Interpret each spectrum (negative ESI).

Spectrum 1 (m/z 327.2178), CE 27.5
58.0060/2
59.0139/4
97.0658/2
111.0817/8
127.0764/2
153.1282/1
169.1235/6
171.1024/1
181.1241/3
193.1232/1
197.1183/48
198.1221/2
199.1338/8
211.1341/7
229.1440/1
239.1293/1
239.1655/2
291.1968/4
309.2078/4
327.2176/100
Assigned ions: 211.1341 C12H19O3-, 199.1338 C11H19O3-, 197.1183 C11H17O3-, 111.0817 C7H11O-. Likely formula C18H32O5 ([M-H]-, ion C18H31O5-). Likely class: Fatty Acyls.

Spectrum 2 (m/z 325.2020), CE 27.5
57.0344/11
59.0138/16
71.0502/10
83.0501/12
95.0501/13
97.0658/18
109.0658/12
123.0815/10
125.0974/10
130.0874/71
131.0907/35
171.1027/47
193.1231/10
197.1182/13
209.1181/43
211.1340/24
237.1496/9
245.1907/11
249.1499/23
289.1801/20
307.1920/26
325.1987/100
Precursor loses H2O to 307.1920, 2 H2O to 289.1801. Small ions: 171.1027 C9H15O3-, 130.0874 C6H12NO2-, 97.0658 C6H9O-. No confident formula. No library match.

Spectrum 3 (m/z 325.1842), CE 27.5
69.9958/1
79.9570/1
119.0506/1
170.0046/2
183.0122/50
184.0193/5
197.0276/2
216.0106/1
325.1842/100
Tentatively 4-dodecan-6-ylbenzenesulfonic acid, CCCCCCC(CCCCC)c1ccc(S(=O)(=O)O)cc1 or a related isomer (C18H30O3S, [M-H]-).
Possible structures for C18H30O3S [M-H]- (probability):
  4-dodecan-3-ylbenzenesulfonic acid, CCCCCCCCCC(CC)c1ccc(S(=O)(=O)O)cc1 (0.30)
  4-dodecan-2-ylbenzenesulfonic acid, CCCCCCCCCCC(C)c1ccc(S(=O)(=O)O)cc1 (0.09)
  4-dodecan-6-ylbenzenesulfonic acid, CCCCCCC(CCCCC)c1ccc(S(=O)(=O)O)cc1 (0.03)
  4-(4,6,8-trimethylnonan-3-yl)benzenesulfonic acid, CCC(c1ccc(S(=O)(=O)O)cc1)C(C)CC(C)CC(C)C (0.03)
  not listed (0.55)

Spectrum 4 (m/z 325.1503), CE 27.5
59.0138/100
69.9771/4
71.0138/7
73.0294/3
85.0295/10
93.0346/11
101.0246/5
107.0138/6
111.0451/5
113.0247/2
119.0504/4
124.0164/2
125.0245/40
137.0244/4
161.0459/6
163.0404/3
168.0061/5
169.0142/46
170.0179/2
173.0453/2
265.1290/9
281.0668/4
Peaks explained: 265.1290 C11H21O7-, 169.0142 C7H5O5-, 125.0245 C6H5O3-, 93.0346 C6H5O-, 85.0295 C4H5O2-, 59.0138 C2H3O2-. Tentative composition C13H25O9-.

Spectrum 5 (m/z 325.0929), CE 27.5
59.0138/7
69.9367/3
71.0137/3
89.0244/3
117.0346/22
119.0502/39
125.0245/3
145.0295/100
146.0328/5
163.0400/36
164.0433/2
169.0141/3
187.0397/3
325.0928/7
Precursor loses C6H10O5 to 163.0400, C6H12O6 to 145.0295. Fragments: 163.0400 C9H7O3-, 145.0295 C9H5O2-, 119.0502 C8H7O-. Tentatively O=C(C=Cc1ccc(O)cc1)OC1C(O)OC(CO)C(O)C1O or a related isomer (C15H18O8, [M-H]-).
Possible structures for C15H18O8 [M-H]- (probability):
  O=C(C=Cc1ccc(O)cc1)OC1C(O)OC(CO)C(O)C1O (0.22)
  O=C(C=Cc1ccc(O)cc1)OC1C(CO)OC(O)C(O)C1O (0.03)
  not listed (0.75)

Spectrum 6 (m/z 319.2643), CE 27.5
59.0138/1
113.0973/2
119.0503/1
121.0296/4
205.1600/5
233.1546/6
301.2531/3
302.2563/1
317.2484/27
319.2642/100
Main product ions: 233.1546 C15H21O2-, 205.1600 C14H21O-, 121.0296 C7H5O2-. Likely formula C21H36O2 ([M-H]-, ion C21H35O2-).

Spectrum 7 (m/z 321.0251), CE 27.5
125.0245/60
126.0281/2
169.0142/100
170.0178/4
Main product ions: 169.0142 C7H5O5-, 125.0245 C6H5O3-. [M-H]- of C14H10O9; best candidate, uncertain: Digallic acid, O=C(O)c1cc(O)c(O)c(OC(=O)c2cc(O)c(O)c(O)c2)c1.
Possible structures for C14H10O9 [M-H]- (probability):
  Digallic acid, O=C(O)c1cc(O)c(O)c(OC(=O)c2cc(O)c(O)c(O)c2)c1 (0.60)
  (3,4,5-trihydroxybenzoyl) 3,4,5-trihydroxybenzoate, O=C(OC(=O)c1cc(O)c(O)c(O)c1)c1cc(O)c(O)c(O)c1 (0.07)
  O=C(O)c1cc(O)c(OC(=O)c2cc(O)c(O)c(O)c2)c(O)c1 (0.05)
  (2,3,4-trihydroxybenzoyl) 2,3,4-trihydroxybenzoate, O=C(OC(=O)c1ccc(O)c(O)c1O)c1ccc(O)c(O)c1O (0.05)
  3,4-dihydroxy-2-(3,4,5-trihydroxybenzoyl)oxybenzoic acid, O=C(Oc1c(C(=O)O)ccc(O)c1O)c1cc(O)c(O)c(O)c1 (0.03)
  not listed (0.20)

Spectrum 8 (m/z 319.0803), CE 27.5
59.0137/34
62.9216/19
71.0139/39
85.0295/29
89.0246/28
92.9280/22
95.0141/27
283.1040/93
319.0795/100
Precursor loses HCl to 283.1040. Peaks explained: 283.1040 C10H19O9-, 95.0141 C5H3O2-, 89.0246 C3H5O3-, 85.0295 C4H5O2-, 71.0139 C3H3O2-, 59.0137 C2H3O2-. Tentative composition C10H20ClO9-.
Possible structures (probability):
  10-chlorodecane-1,2,3,4,5,6,7,8,9-nonol, OCC(O)C(O)C(O)C(O)C(O)C(O)C(O)C(O)CCl as [M-H]- (0.42)
  OCC(O)C(CO)OC1OC(CO)C(O)C(O)C1O as [M+Cl]- (0.11)
  1-o-beta-d-mannopyranosyl-d-erythritol, OCC(O)C(O)COC1OC(CO)C(O)C(O)C1O as [M+Cl]- (0.08)
  not listed (0.39)

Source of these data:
Source given for the study: Toxicodendron succedaneum
Acquired on: Q Exactive
Dataset: Reference metabolome of Toxicodendron succedaneum, several tissues, redundant spectra removed
